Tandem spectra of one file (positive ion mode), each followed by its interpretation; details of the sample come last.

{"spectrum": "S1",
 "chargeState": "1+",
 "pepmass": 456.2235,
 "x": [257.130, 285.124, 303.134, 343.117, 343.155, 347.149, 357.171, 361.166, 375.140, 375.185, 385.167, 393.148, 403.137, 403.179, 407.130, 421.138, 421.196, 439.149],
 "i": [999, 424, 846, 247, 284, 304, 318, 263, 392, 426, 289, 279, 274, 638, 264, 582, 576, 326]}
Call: No confident formula. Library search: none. Retention 6.1 min.

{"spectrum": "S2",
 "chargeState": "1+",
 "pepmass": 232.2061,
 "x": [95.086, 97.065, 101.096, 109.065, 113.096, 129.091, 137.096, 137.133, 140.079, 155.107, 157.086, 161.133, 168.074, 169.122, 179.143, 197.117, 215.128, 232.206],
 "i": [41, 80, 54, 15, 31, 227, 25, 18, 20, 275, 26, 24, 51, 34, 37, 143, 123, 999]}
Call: Low-mass fragments fit 161.133 C12H17+, 137.133 C10H17+, 95.086 C7H11+. No confident formula. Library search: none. Retention 6.3 min.

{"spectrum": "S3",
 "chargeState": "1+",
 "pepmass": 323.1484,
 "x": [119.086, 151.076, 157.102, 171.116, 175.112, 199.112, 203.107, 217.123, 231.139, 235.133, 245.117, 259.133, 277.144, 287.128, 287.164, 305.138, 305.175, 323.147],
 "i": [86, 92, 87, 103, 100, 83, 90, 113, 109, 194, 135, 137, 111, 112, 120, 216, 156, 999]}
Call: Neutral losses: H2O to 305.138, 2 H2O to 287.128, CH2O2 to 277.144, CH2O2 + H2O to 259.133. Low-mass fragments fit 157.102 C12H13+, 151.076 C9H11O2+, 119.086 C9H11+. No confident formula. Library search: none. Retention 6.3 min.

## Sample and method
Source given for the study: environmental samples
Extract: PPL solid-phase extraction
Method: laboratory 1
Material: algae extract 45% in marine DOM
Project: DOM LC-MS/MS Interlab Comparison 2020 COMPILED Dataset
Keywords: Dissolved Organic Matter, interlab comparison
